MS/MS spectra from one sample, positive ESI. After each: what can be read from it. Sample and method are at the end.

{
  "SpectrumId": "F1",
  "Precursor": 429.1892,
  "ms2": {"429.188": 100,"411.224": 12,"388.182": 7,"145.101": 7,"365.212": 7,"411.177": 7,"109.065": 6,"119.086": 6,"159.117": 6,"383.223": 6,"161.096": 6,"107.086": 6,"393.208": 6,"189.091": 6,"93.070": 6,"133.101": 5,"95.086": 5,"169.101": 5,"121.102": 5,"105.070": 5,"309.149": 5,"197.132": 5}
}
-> Best ion formula, uncertain: C24H29O7+. This ion alone may not settle the call. Estimated probability 0.85. Retention time: 7.8 min.

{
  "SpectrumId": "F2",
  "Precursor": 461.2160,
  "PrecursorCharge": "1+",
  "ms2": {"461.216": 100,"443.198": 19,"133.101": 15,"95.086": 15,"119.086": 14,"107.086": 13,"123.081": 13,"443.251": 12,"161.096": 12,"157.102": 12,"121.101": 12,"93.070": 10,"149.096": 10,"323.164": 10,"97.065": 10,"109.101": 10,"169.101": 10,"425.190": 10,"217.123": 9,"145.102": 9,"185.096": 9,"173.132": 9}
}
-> Ion C25H33O8+, likely [M+H]+ of C25H32O8; structure open. Estimated probability 0.83. Retention time: 7.8 min.

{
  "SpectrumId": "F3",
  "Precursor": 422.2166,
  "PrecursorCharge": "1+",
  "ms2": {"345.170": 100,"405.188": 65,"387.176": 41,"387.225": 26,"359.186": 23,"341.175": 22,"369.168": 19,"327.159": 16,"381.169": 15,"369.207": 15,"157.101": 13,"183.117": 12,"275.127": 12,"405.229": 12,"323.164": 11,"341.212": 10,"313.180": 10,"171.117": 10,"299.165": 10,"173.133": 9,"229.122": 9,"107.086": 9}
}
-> Ion C22H32NO7+, likely [M+NH4]+ of C22H28O7; structure open. Estimated probability 0.87. Retention time: 7.9 min.

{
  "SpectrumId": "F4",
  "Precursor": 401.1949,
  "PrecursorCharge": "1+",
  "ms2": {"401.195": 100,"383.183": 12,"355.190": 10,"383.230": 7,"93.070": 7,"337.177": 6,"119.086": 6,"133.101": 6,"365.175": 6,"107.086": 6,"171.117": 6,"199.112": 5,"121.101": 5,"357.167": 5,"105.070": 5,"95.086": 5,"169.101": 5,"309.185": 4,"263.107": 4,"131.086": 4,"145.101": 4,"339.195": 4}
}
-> Losses from the precursor: 2 H2O to 365.175, CH2O2 to 355.190. Best ion formula, uncertain: C23H29O6+. Estimated probability 0.57. Retention time: 7.9 min.
Structure candidates for C23H28O6 [M+H]+, most likely first: CC12CCC(=O)C=C1CC(C(=O)O)C1C3CCC4(CCC(=O)O4)C3(C)CC3OC312 (0.18); none of these (0.82)

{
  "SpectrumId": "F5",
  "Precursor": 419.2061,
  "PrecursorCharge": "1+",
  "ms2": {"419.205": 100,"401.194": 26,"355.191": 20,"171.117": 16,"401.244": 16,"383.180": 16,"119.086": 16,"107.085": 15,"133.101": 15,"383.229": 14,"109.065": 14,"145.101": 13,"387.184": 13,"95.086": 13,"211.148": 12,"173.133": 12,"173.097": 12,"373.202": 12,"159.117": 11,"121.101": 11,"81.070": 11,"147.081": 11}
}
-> Losses from the precursor: CH2O2 to 373.202, CH2O2 + H2O to 355.191. Best ion formula, uncertain: C23H31O7+. Estimated probability 0.61. Retention time: 7.9 min.

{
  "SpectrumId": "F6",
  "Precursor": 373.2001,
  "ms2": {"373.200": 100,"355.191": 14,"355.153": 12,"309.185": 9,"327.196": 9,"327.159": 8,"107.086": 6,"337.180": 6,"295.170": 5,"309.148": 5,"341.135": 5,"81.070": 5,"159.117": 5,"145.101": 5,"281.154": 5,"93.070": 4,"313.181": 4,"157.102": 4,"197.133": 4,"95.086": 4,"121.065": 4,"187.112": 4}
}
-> Losses from the precursor: 2 H2O to 337.180, CH2O2 to 327.196, C2H6O to 327.159, CH2O2 + H2O to 309.185. Best ion formula, uncertain: C22H29O5+. Estimated probability 0.79. Retention time: 7.9 min.

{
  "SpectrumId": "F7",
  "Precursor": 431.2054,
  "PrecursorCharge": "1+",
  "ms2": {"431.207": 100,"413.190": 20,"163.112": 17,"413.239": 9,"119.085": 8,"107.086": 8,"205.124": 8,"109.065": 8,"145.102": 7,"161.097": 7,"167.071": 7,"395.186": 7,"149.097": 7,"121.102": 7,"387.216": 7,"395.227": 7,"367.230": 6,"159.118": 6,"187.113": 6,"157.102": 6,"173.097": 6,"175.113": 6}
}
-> Losses from the precursor: CO2 to 387.216. Ion C24H31O7+, likely [M+H]+ of C24H30O7; structure open. Estimated probability 0.83. Retention time: 8.0 min.

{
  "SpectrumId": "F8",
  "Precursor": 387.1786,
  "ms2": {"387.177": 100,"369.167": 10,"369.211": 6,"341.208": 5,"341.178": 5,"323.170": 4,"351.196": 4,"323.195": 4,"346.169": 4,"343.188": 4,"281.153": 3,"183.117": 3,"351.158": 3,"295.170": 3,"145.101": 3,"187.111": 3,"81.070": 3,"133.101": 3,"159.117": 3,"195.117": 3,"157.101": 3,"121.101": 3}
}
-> Losses from the precursor: 2 H2O to 351.158, CO2 to 343.188. Fragments with one fitting formula: 159.117 C12H15+, 157.101 C12H13+, 145.101 C11H13+, 133.101 C10H13+, 81.070 C6H9+. Formula: undetermined. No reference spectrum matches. Retention time: 8.1 min.

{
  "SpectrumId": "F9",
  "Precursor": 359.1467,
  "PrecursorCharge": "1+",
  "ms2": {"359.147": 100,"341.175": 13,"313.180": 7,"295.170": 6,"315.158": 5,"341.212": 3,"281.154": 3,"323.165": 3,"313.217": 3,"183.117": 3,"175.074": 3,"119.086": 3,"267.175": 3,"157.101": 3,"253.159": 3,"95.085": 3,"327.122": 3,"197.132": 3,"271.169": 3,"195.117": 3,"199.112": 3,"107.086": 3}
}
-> Likely calcium adduct ion: CaC18H27N2OS+. Estimated probability 0.56. Retention time: 8.2 min.

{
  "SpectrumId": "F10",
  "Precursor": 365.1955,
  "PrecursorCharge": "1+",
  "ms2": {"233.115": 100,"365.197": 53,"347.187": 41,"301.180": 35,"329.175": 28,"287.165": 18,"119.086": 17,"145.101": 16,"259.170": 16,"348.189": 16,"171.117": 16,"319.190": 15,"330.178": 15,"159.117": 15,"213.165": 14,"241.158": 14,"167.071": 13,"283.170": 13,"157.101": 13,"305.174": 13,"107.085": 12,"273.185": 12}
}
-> Losses from the precursor: 2 H2O to 329.175, CH2O2 to 319.190, C2H4O2 to 305.174, CH2O2 + H2O to 301.180. Ion C20H29O6+, likely [M+H]+ of C20H28O6; structure open. Estimated probability 0.92. Retention time: 8.4 min.
Structure candidates for C20H28O6 [M+H]+, most likely first: CC12CCCC3(C)C1C(CC1(CO1)C31CCC3(COC(O)C3)O1)OC2=O (0.04); CC12CCCC34COC(C)(CC(OC1=O)C23)C41CCC2(COC(O)C2)O1 (0.04); CC1CC2OC(=O)C3(C)C(=O)CCC(C)(C23)C12CCC1(COC(O)C1)O2 (0.03); none of these (0.89)

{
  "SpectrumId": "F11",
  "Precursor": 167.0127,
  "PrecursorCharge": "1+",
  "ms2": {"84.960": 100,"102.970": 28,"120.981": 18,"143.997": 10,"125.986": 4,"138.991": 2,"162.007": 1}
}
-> Reads as inorganic or metal-containing ion. Estimated probability 0.80. Retention time: 8.4 min.

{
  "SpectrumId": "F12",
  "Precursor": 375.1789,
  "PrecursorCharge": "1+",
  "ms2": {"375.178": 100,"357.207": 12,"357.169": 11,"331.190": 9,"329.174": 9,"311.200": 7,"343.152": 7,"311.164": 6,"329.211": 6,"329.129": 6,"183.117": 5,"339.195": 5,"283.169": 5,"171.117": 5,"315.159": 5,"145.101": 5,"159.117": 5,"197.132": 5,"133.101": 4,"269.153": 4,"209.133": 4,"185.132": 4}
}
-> Losses from the precursor: H2O to 357.169, CH4O to 343.152, CO2 to 331.190, CH2O2 to 329.174. The ion is C21H27O6+. Estimated probability 1.00. Retention time: 8.5 min.

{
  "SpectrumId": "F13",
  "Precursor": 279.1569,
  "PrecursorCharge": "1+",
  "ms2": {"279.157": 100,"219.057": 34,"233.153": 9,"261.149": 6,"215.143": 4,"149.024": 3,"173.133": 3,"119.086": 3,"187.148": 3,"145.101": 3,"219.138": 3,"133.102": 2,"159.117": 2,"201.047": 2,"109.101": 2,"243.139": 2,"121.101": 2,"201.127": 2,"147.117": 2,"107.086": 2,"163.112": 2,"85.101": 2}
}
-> The ion is C14H24NaO4+. This ion alone may not settle the call. Retention time: 8.6 min.

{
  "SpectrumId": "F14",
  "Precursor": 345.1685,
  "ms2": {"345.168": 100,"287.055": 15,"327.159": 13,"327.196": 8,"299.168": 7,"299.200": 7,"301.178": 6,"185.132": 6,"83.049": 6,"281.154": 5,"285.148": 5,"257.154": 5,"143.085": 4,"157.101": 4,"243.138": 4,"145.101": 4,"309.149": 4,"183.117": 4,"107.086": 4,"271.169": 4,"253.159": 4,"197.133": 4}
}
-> Losses from the precursor: H2O to 327.159, CO2 to 301.178, C2H4O2 to 285.148, C2H2O3 to 271.169. Best ion formula, uncertain: C20H25O5+. Estimated probability 0.52. Retention time: 8.7 min.

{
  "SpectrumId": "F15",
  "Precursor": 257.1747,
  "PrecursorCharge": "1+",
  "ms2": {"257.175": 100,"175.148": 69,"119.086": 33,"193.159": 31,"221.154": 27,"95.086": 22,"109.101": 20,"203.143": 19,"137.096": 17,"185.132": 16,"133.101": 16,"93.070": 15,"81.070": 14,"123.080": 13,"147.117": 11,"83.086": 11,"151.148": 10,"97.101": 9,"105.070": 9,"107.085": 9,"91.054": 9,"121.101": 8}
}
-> Losses from the precursor: 2 H2O to 221.154, 3 H2O to 203.143, CH2O2 + H2O to 193.159. A weak lead: FA 14:2;O2, C14H24O4, [M+H]+. Estimated probability 0.66. Retention time: 8.7 min.

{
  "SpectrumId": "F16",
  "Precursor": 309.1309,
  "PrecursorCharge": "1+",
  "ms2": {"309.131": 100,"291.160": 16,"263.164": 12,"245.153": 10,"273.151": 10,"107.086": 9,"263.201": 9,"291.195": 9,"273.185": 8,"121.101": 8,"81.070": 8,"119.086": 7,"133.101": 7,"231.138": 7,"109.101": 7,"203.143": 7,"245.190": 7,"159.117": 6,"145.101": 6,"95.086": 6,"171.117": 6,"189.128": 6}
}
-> Best ion formula, uncertain: C14H22NaO6+. This ion alone may not settle the call. Estimated probability 0.89. Retention time: 8.7 min.

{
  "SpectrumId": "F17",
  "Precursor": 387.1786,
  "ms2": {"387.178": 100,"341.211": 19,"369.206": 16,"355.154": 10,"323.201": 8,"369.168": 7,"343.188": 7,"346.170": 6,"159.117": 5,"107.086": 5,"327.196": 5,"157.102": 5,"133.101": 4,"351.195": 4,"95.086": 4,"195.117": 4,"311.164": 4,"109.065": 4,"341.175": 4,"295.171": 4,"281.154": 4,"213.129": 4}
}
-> Losses from the precursor: H2O to 369.168, CO2 to 343.188. Fragments with one fitting formula: 159.117 C12H15+, 157.102 C12H13+, 133.101 C10H13+, 107.086 C8H11+, 95.086 C7H11+. Formula: undetermined. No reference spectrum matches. Retention time: 8.7 min.

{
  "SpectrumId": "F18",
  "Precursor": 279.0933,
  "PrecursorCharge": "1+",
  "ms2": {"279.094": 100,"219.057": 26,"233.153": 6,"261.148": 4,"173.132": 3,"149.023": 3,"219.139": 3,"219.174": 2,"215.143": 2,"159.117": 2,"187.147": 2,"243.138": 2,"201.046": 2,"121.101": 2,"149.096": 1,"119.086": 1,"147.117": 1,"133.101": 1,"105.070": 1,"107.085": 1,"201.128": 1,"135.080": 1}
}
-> The ion is C18H16OP+. Retention time: 8.7 min.

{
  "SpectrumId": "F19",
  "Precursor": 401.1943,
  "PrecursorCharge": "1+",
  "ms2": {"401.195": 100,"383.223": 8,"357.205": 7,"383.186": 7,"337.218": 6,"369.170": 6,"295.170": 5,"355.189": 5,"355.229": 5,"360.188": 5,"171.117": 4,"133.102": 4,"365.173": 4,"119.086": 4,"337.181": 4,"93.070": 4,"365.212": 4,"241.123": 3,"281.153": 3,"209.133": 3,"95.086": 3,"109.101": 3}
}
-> Losses from the precursor: 2 H2O to 365.173, CO2 to 357.205, CH2O2 to 355.189. Best ion formula, uncertain: C23H29O6+. A better scan would help confirm this. Estimated probability 0.85. Retention time: 8.8 min.
Structure candidates for C23H28O6 [M+H]+, most likely first: CC12CCC(=O)C=C1CC(C(=O)O)C1C3CCC4(CCC(=O)O4)C3(C)CC3OC312 (0.30); CC12CC3OC34C(C3CC5(CC(=O)CCC54C)OC3=O)C1CCC21CCC(=O)O1 (0.09); CC12CCC(=O)C=C1C(O)C1C(=O)OC23CCC2(C)C(CCC24CCC(=O)O4)C13 (0.05); CC12CCC(=O)C=C1CC(C(=O)O)C1C2C(=O)CC2(C)C1CCC21CCC(=O)O1 (0.04); none of these (0.52)

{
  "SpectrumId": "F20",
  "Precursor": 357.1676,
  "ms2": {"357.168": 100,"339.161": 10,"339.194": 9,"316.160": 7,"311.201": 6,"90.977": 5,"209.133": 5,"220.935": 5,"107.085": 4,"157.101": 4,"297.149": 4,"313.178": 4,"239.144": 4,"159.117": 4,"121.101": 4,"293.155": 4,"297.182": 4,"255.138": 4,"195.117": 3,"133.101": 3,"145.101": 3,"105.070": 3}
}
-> Losses from the precursor: CO2 to 313.178. Best ion formula, uncertain: C19H26NaO5+. Estimated probability 0.54. Retention time: 8.8 min.

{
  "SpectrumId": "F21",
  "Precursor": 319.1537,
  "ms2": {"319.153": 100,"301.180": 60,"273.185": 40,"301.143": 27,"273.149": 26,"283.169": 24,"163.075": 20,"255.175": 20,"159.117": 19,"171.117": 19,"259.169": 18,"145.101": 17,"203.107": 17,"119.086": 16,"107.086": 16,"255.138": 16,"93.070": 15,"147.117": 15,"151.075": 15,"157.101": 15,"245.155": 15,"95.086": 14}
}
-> Losses from the precursor: H2O to 301.143, CH2O2 to 273.149, CH2O2 + H2O to 255.138, C6H10O5 to 157.101. The ion is C18H23O5+. Estimated probability 1.00. Retention time: 8.9 min.

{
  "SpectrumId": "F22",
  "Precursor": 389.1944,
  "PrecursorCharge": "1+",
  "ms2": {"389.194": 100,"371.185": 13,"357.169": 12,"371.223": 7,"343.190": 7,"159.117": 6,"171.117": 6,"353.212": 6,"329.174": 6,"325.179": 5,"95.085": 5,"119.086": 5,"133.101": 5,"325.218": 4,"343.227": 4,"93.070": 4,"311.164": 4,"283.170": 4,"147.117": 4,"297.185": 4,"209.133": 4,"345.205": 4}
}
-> Losses from the precursor: H2O to 371.185, CH4O to 357.169, CH2O2 to 343.190, C2H4O2 to 329.174. The ion is C22H29O6+. A better scan would help confirm this. Estimated probability 0.98. Retention time: 8.9 min.
Structure candidates for C22H28O6 [M+H]+, most likely first: Quassin, COC1=CC(C)C2CC3OC(=O)CC4C(C)=C(OC)C(=O)C(C2(C)C1=O)C34C (0.14); COC1=CC(C)C2CC3OC(=O)C=C4C(C)C5OCOC5C(C43C)C2(C)C1=O (0.04); none of these (0.82)

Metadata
Source given for the study: environmental samples
MS platform: Q Exactive
Preparation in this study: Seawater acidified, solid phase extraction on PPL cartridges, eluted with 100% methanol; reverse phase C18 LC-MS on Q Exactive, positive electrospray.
This injection: extract: solid phase extraction (PPL), methanol; material: dissolved organic matter from seawater (PPL extract); setting: oxycline; method: C18 reverse phase, Q Exactive, positive ESI
Study: Lab ETNP 2017 and 2018
Keywords: DOM, marine metabolomes
Accession: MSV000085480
